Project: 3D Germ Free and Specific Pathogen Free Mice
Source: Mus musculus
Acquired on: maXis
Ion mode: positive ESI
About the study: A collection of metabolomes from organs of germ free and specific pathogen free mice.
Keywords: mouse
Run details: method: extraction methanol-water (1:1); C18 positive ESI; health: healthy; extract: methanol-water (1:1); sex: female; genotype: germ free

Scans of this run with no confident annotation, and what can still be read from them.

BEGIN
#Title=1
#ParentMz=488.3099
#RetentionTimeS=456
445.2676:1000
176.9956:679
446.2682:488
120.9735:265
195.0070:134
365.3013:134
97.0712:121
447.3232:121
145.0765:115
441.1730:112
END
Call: Probably LPE O-18:1, C23H48NO6P, as [M+Na]+.

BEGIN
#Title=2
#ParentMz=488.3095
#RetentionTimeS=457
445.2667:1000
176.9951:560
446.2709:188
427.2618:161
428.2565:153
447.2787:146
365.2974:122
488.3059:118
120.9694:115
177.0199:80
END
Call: Probably LPE O-18:1, C23H48NO6P, as [M+Na]+.
Peak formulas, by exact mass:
488.3059: precursor
445.2667: C21H43NaO6P+ (loss of C2H5N)
120.9694: C2H2O4P+

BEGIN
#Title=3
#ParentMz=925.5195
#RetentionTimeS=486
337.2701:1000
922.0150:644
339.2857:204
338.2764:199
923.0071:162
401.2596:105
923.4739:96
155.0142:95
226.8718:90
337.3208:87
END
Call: Ion formula probably C45H83O15P2+. A better scan would help confirm this. Much of the strong signal is not assigned to this ion.

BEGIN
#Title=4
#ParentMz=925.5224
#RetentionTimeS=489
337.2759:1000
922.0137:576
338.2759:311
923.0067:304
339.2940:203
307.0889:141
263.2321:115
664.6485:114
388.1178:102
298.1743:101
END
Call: Ion formula probably C45H83O15P2+. A better scan would help confirm this.

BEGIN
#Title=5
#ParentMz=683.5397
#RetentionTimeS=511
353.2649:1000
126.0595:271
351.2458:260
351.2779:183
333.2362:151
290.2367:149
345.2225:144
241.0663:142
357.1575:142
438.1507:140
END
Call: Ion formula probably C38H76NaO8+. A better scan would help confirm this. Much of the strong signal is not assigned to this ion.

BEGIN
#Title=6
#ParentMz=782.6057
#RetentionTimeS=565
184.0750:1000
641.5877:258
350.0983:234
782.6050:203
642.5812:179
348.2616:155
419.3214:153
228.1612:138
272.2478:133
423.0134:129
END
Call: Ion formula probably C45H85NO7P+.

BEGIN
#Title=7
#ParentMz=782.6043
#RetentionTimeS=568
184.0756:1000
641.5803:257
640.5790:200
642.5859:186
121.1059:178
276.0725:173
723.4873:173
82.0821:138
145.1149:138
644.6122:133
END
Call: Ion formula probably C45H85NO7P+. Class: Glycerophospholipids.
Peak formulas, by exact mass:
640.5790: C39H79NO3P+
184.0756: C12H10NO+

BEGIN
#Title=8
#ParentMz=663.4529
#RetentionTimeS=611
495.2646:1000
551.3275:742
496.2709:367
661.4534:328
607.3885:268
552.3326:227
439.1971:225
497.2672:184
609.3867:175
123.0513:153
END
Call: Likely Tris(2,4-di-tert-butylphenyl)phosphate, CC(C)(C)c1ccc(OP(=O)(Oc2ccc(C(C)(C)C)cc2C(C)(C)C)Oc2ccc(C(C)(C)C)cc2C(C)(C)C)c(C(C)(C)C)c1 or a close isomer (C42H63O4P, [M+H]+).

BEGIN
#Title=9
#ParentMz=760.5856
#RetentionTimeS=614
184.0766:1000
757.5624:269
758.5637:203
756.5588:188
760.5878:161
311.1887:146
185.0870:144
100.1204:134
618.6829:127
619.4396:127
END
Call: Ion C42H83NO8P+, likely [M+H]+ of C42H82NO8P; structure open.

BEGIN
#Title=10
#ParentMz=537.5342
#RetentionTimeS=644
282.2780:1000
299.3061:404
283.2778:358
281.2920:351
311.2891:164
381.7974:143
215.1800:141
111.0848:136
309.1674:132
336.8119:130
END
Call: Ion C34H69N2O2+, likely [M+H]+ of C34H68N2O2; structure open. Much of the strong signal is not assigned to this ion.

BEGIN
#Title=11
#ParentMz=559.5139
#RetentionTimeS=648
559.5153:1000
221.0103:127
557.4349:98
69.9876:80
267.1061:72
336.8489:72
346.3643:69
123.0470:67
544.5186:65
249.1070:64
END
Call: Ion formula probably C34H68N2NaO2+. This ion alone may not settle the call.
